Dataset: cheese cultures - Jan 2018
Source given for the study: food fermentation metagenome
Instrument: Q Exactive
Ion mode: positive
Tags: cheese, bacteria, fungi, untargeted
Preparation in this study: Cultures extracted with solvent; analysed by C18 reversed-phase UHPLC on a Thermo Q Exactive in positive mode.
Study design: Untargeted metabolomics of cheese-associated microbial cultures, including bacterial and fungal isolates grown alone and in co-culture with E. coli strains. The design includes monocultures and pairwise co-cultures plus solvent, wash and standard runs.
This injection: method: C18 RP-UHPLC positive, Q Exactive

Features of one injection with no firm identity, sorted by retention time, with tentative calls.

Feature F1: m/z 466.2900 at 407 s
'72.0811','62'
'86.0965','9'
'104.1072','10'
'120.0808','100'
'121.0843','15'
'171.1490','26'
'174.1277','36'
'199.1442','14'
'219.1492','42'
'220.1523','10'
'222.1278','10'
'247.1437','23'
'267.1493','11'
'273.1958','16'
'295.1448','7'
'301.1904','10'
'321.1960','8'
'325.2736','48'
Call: Fragments with one fitting formula: 174.1277 C12H16N+, 171.1490 C9H19N2O+, 120.0808 C8H10N+, 104.1072 C5H14NO+, 86.0965 C5H12N+, 72.0811 C4H10N+. Often a marker: 120.0808 (phenylalanine immonium); isomers are possible.

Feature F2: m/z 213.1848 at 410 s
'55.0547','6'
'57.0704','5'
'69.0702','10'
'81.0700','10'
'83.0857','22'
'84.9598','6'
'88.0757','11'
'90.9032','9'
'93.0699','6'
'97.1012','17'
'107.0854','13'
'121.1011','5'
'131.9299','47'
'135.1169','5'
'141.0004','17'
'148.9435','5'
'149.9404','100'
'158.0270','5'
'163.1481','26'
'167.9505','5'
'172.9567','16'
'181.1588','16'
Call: Composition C13H25O2+; not identified further. Some main peaks are unassigned, so the spectrum may be mixed.

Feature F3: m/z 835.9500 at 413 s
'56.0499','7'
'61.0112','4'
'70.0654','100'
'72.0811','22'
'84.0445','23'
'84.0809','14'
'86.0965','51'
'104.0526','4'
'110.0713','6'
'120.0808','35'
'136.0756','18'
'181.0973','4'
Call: Fragments with one fitting formula: 136.0756 C8H10NO+, 120.0808 C8H10N+, 110.0713 C5H8N3+, 86.0965 C5H12N+, 84.0809 C5H10N+, 84.0445 C4H6NO+, 72.0811 C4H10N+, 70.0654 C4H8N+, 56.0499 C3H6N+. Often a marker: 136.0756 (tyrosine immonium), 120.0808 (phenylalanine immonium), 86.0965 (leucine or isoleucine immonium); isomers are possible.

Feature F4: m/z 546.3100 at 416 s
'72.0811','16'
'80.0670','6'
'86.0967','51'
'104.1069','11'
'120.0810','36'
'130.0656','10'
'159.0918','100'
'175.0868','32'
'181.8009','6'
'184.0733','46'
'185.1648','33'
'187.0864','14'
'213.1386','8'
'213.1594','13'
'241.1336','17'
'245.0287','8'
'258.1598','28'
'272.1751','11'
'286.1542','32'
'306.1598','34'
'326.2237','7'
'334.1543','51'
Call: Fragments with one fitting formula: 159.0918 C10H11N2+, 130.0656 C9H8N+, 120.0810 C8H10N+, 104.1069 C5H14NO+, 86.0967 C5H12N+, 72.0811 C4H10N+. Often a marker: 159.0918 (tryptophan immonium), 120.0810 (phenylalanine immonium); isomers are possible.

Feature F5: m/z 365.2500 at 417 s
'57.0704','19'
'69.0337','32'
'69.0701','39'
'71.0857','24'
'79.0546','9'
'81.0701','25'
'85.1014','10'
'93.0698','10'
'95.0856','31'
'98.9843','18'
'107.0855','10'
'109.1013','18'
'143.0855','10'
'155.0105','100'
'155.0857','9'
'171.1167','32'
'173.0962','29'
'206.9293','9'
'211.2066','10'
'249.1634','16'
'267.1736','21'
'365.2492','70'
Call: Fragments with one fitting formula: 155.0857 C12H11+, 143.0855 C11H11+, 109.1013 C8H13+, 107.0855 C8H11+, 95.0856 C7H11+, 93.0698 C7H9+, 85.1014 C6H13+, 81.0701 C6H9+, 79.0546 C6H7+, 71.0857 C5H11+, 69.0701 C5H9+, 69.0337 C4H5O+, 57.0704 C4H9+.

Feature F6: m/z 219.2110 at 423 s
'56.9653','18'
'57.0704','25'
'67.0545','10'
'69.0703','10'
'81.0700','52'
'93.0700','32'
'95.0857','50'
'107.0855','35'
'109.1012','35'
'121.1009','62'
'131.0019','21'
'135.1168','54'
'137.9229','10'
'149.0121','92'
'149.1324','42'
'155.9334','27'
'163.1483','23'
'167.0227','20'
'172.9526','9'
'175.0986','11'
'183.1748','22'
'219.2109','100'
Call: Composition C16H27+; not identified further.
Peaks:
  219.2109: C16H27+ (precursor)
  163.1483: C12H19+ (C4H8 lost)
  149.1324: C11H17+ (C5H10 lost)
  135.1168: C10H15+ (C6H12 lost)
  121.1009: C9H13+ (C7H14 lost)
  109.1012: C8H13+
  107.0855: C8H11+
  95.0857: C7H11+
  93.0700: C7H9+
  81.0700: C6H9+
  69.0703: C5H9+
  67.0545: C5H7+
  57.0704: C4H9+

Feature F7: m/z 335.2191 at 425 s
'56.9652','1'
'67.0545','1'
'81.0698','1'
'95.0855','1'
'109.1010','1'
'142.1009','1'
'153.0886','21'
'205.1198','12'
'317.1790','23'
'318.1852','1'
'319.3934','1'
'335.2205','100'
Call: Likely formula C18H32O4 ([M+Na]+, ion C18H32NaO4+).
Chance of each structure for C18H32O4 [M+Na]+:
  11-heptanoyloxyundec-9-enoic acid, CCCCCCC(=O)OCC=CCCCCCCCC(=O)O: 0.12
  CCCCCCC(=O)OOC(=O)C1CC(C)CCC1C(C)C: 0.04
  Peniciginseng B, CCCCCC(O)C1CC=CC(CCCCCCC(=O)O)O1: 0.03
  something else: 0.81
Peaks:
  335.2205: C18H32NaO4+ (precursor)
  205.1198: C11H18NaO2+
  153.0886: C7H14NaO2+
  109.1010: C8H13+
  95.0855: C7H11+
  81.0698: C6H9+
  67.0545: C5H7+

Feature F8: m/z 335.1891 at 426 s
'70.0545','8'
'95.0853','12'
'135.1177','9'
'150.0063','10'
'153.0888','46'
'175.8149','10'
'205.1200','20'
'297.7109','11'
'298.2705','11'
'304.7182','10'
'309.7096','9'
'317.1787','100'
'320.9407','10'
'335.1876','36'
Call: Mass differences fit H2O to 317.1787. Fragments with one fitting formula: 95.0853 C7H11+.

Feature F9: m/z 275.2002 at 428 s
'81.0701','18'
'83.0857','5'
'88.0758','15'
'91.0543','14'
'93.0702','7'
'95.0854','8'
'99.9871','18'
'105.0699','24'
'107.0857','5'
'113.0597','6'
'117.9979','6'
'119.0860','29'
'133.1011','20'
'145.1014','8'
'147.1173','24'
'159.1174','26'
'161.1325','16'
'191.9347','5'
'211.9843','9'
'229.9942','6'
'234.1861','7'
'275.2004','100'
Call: Fragments with one fitting formula: 161.1325 C12H17+, 159.1174 C12H15+, 147.1173 C11H15+, 145.1014 C11H13+, 133.1011 C10H13+, 119.0860 C9H11+, 113.0597 C6H9O2+, 107.0857 C8H11+, 105.0699 C8H9+, 95.0854 C7H11+, 93.0702 C7H9+, 91.0543 C7H7+, 83.0857 C6H11+, 81.0701 C6H9+. Often a marker: 91.0543 (benzyl or tropylium); isomers are possible.

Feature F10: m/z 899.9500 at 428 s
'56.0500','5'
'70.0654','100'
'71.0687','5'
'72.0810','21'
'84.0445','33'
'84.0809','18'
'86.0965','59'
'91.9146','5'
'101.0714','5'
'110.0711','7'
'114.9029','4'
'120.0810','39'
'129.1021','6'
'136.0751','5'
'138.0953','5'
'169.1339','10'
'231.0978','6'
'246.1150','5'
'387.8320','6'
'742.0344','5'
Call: Fragments with one fitting formula: 169.1339 C9H17N2O+, 129.1021 C6H13N2O+, 120.0810 C8H10N+, 110.0711 C5H8N3+, 86.0965 C5H12N+, 84.0809 C5H10N+, 84.0445 C4H6NO+, 72.0810 C4H10N+, 70.0654 C4H8N+. Often a marker: 120.0810 (phenylalanine immonium), 86.0965 (leucine or isoleucine immonium), 84.0809 (lysine or pipecolate immonium); isomers are possible.

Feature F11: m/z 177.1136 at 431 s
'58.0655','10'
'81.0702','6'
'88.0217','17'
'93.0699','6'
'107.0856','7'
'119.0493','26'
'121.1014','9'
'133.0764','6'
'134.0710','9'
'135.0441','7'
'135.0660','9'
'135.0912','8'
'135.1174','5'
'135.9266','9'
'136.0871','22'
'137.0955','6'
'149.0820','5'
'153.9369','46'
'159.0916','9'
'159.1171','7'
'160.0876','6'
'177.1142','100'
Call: Best ion formula, uncertain: C9H13N4+. This ion alone may not settle the call.

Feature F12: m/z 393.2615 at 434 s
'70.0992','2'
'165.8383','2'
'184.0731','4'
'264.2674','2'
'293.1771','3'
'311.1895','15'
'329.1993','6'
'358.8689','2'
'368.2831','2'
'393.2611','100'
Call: Composition C21H38NaO5+; not identified further. This ion alone may not settle the call.

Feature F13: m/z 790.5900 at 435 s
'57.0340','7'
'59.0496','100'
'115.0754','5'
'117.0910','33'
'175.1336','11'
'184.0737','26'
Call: Likely CC(O)COC(C)COC(C)COC(C)COC(C)COC(C)COC(C)COC(C)COC(C)COC(C)COC(C)COC(C)COC(C)CO (C39H80O14, [M+NH4]+). Class: Organooxygen compounds.
Chance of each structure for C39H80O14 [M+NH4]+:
  CC(O)COC(C)COC(C)COC(C)COC(C)COC(C)COC(C)COC(C)COC(C)COC(C)COC(C)COC(C)COC(C)CO: 0.75
  something else: 0.25
Peaks:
  184.0737: C9H12O4+•
  175.1336: C9H19O3+
  117.0910: C6H13O2+
  115.0754: C6H11O2+
  59.0496: C3H7O+
  57.0340: C3H5O+

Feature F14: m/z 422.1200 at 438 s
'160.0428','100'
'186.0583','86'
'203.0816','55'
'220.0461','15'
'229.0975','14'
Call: Formula candidates: C19H24N3O4S2+ (91% of fragment height). Top candidate: [M+H]+ of C19H23N3O4S2. Under C19H24N3O4S2+: fragments: 229.0975 C13H13N2O2+, 220.0461 C8H14NO2S2+, 203.0816 C11H11N2O2+, 186.0583 C8H12NO2S+, 160.0428 C6H10NO2S+.

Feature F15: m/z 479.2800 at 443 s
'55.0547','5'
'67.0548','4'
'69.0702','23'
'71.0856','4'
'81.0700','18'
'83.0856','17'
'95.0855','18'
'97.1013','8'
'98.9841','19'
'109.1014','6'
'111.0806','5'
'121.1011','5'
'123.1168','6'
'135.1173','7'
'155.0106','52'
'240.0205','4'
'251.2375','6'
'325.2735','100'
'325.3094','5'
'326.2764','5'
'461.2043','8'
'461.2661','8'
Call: Fragments with one fitting formula: 135.1173 C10H15+, 123.1168 C9H15+, 121.1011 C9H13+, 111.0806 C7H11O+, 109.1014 C8H13+, 97.1013 C7H13+, 95.0855 C7H11+, 83.0856 C6H11+, 81.0700 C6H9+, 69.0702 C5H9+.

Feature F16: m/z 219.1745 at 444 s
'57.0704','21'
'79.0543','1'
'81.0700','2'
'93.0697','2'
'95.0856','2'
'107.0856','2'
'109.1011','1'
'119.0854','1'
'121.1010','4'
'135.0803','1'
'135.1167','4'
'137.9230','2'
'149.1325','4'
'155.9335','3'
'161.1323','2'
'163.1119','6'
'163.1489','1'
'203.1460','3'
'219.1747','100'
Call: Likely formula C15H22O ([M+H]+, ion C15H23O+).
Chance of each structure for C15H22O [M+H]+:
  3,5-Di-tert-butylbenzaldehyde, CC(C)(C)c1cc(C=O)cc(C(C)(C)C)c1: 0.16
  something else: 0.84
Peaks:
  219.1747: C15H23O+ (precursor)
  163.1489: C12H19+ (C3H4O lost)
  163.1119: C11H15O+ (C4H8 lost)
  161.1323: C12H17+ (C3H6O lost)
  149.1325: C11H17+ (C4H6O lost)
  135.1167: C10H15+ (C5H8O lost)
  135.0803: C9H11O+ (C6H12 lost)
  121.1010: C9H13+ (C6H10O lost)
  119.0854: C9H11+
  109.1011: C8H13+
  107.0856: C8H11+
  95.0856: C7H11+
  93.0697: C7H9+
  81.0700: C6H9+
  79.0543: C6H7+
  57.0704: C4H9+

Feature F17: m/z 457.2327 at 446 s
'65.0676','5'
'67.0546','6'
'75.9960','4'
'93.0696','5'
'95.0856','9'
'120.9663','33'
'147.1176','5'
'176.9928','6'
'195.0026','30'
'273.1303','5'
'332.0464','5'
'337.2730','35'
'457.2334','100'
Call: Composition C21H39NaO7P+; not identified further.

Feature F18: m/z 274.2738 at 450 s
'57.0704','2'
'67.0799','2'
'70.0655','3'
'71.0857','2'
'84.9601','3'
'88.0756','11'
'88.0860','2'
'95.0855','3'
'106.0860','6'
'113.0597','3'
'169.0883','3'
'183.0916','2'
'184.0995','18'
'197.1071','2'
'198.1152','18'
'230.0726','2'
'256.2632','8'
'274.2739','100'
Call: Composition C16H36NO2+; not identified further.

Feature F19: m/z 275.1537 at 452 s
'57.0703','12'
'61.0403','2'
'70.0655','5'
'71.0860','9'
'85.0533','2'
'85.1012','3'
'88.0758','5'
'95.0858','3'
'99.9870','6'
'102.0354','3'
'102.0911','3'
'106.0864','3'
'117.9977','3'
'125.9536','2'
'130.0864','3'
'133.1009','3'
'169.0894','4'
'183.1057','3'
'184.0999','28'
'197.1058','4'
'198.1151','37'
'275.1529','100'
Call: Likely formula C19H18N2 ([M+H]+, ion C19H19N2+). Class: Benzene and substituted derivatives.
Chance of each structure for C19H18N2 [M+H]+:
  PTPD, Cc1ccccc1Nc1ccc(Nc2ccccc2)cc1: 0.13
  4-N-(4-methylphenyl)-1-N-phenylbenzene-1,4-diamine, Cc1ccc(Nc2ccc(Nc3ccccc3)cc2)cc1: 0.09
  4-N-(3-methylphenyl)-1-N-phenylbenzene-1,4-diamine, Cc1cccc(Nc2ccc(Nc3ccccc3)cc2)c1: 0.05
  something else: 0.73
Peaks:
  275.1529: C19H19N2+ (precursor)
  198.1151: C13H14N2+•
  184.0999: C12H12N2+•
  169.0894: C12H11N+•
  133.1009: C10H13+
  95.0858: C7H11+
  71.0860: C5H11+
  70.0655: C4H8N+
  57.0703: C4H9+

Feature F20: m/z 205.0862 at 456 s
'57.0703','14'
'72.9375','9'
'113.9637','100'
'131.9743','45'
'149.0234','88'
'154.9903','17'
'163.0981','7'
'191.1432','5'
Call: Composition C12H13O3+; not identified further. Some main peaks are unassigned, so the spectrum may be mixed.

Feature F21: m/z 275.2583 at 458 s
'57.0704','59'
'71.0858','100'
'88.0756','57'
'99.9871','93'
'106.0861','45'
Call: Best ion formula, uncertain: C16H35O3+.

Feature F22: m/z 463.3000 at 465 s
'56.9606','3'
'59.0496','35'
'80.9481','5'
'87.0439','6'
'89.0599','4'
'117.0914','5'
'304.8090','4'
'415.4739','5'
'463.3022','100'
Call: Fragments with one fitting formula: 117.0914 C6H13O2+, 89.0599 C4H9O2+, 87.0439 C4H7O2+, 59.0496 C3H7O+.
